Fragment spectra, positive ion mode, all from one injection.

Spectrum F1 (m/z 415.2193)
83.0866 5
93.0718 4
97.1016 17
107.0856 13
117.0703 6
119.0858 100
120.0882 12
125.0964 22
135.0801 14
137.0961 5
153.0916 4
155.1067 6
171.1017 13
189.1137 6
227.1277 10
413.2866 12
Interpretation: Small ions: 171.1017 C9H15O3+, 155.1067 C9H15O2+, 119.0858 C9H11+, 117.0703 C9H9+, 107.0856 C8H11+, 97.1016 C7H13+. Tentative formulas, best first: C18H31N4O7+ 0.08. RT 6.4 min.

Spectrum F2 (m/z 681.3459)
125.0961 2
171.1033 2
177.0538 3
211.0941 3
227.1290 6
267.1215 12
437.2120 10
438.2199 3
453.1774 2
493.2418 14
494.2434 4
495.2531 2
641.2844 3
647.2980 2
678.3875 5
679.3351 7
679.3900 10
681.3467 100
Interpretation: Unassigned. RT 6.4 min.

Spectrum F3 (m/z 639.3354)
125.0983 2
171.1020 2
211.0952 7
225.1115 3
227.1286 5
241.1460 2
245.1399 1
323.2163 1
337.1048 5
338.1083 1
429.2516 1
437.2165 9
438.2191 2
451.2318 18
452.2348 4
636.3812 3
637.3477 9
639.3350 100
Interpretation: Ion formula probably C31H52NaO12+. RT 6.6 min.
Assigned peaks: 639.3350 precursor; 451.2318 C22H36NaO8+; 227.1286 C12H19O4+; 211.0952 C9H16NaO4+; 171.1020 C9H15O3+

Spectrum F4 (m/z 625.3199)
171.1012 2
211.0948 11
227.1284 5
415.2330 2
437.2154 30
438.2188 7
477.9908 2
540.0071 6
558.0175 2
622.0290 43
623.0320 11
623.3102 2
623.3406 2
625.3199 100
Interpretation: Composition C30H50NaO12+; not identified further. RT 6.4 min.

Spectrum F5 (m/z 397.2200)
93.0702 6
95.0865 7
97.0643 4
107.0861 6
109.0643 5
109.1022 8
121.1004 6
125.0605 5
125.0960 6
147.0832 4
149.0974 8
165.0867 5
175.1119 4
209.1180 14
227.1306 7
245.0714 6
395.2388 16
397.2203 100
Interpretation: Small ions: 107.0861 C8H11+, 93.0702 C7H9+. RT 6.5 min.

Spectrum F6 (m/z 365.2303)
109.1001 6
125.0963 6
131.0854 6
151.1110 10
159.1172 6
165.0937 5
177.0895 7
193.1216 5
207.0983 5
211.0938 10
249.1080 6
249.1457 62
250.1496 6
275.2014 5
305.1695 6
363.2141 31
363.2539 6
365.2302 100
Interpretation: Small ions: 159.1172 C12H15+, 131.0854 C10H11+. RT 6.5 min.

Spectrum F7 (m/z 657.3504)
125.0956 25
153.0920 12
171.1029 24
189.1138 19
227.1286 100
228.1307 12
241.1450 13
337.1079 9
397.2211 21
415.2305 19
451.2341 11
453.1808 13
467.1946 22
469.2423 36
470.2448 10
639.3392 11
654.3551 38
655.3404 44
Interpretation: Mass differences fit H2O to 639.3392. RT 6.6 min.

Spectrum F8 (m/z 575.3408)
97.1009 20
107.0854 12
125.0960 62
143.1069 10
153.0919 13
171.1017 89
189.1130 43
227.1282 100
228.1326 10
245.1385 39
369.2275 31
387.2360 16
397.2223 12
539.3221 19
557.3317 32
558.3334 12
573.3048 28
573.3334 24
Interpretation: Ion formula probably C29H51O11+. RT 6.5 min.
Assigned peaks: 557.3317 C29H49O10+; 539.3221 C29H47O9+; 397.2223 C21H33O7+; 369.2275 C20H33O6+; 245.1385 C12H21O5+; 227.1282 C12H19O4+; 189.1130 C9H17O4+; 171.1017 C9H15O3+; 153.0919 C9H13O2+; 143.1069 C8H15O2+; 107.0854 C8H11+; 97.1009 C7H13+

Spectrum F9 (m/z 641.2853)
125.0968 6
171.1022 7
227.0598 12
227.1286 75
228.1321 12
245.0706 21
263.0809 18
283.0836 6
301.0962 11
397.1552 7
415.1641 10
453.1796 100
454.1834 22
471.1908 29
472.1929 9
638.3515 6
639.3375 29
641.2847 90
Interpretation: Small ions: 171.1022 C9H15O3+. RT 6.4 min.

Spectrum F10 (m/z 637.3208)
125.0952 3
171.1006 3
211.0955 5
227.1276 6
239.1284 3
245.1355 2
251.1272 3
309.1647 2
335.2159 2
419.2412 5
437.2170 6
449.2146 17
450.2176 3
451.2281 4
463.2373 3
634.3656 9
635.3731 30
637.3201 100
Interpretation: No annotation. RT 6.5 min.

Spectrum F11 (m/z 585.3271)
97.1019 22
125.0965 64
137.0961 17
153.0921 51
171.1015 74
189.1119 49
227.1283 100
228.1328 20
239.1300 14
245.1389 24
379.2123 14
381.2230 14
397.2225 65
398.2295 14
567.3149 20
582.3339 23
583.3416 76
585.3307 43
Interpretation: Ion formula probably C30H49O11+. RT 6.4 min.
Assigned peaks: 585.3307 precursor; 398.2295 C21H34O7+•; 397.2225 C21H33O7+; 379.2123 C21H31O6+; 245.1389 C12H21O5+; 227.1283 C12H19O4+; 189.1119 C9H17O4+; 171.1015 C9H15O3+; 153.0921 C9H13O2+; 137.0961 C9H13O+; 97.1019 C7H13+

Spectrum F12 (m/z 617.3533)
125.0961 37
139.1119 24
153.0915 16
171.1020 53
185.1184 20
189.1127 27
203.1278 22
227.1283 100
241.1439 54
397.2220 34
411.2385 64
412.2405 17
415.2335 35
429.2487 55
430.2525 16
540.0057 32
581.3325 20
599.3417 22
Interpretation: Ion formula probably C31H53O12+. RT 6.6 min.
Assigned peaks: 581.3325 C31H49O10+; 429.2487 C22H37O8+; 415.2335 C21H35O8+; 411.2385 C22H35O7+; 397.2220 C21H33O7+; 241.1439 C13H21O4+; 227.1283 C12H19O4+; 203.1278 C10H19O4+; 189.1127 C9H17O4+; 185.1184 C10H17O3+; 171.1020 C9H15O3+; 153.0915 C9H13O2+; 139.1119 C9H15O+

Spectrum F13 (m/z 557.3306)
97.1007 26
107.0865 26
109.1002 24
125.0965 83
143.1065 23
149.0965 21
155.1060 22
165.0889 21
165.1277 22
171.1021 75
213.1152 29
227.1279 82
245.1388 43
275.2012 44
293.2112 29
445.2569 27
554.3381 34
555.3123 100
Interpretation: Ion formula probably C29H49O10+. Another ion of the same compound would help confirm this. (p = 0.52). RT 6.6 min.
Assigned peaks: 293.2112 C18H29O3+; 275.2012 C18H27O2+; 245.1388 C12H21O5+; 227.1279 C12H19O4+; 171.1021 C9H15O3+; 165.1277 C11H17O+; 155.1060 C9H15O2+; 149.0965 C10H13O+; 143.1065 C8H15O2+; 107.0865 C8H11+; 97.1007 C7H13+

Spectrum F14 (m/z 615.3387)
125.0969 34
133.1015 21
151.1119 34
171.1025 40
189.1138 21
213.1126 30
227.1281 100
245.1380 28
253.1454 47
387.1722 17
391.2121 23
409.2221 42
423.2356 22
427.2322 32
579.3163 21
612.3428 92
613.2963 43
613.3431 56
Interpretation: Small ions: 151.1119 C10H15O+, 133.1015 C10H13+. RT 6.5 min.

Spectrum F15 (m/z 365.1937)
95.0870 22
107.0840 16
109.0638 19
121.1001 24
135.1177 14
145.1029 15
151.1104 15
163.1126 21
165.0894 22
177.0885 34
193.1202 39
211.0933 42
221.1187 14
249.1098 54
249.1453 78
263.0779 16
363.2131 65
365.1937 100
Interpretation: Ion formula probably C18H30NaO6+. RT 6.6 min.

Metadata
Organism or sample type: Homo sapiens
MS platform: maXis
Preparation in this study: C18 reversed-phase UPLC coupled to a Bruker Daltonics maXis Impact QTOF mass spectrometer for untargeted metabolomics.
Method: C18 RP-UPLC, Bruker maXis Impact
Title: ONR Fecal match - ONR Plasma match
Keywords: human feces, human plasma
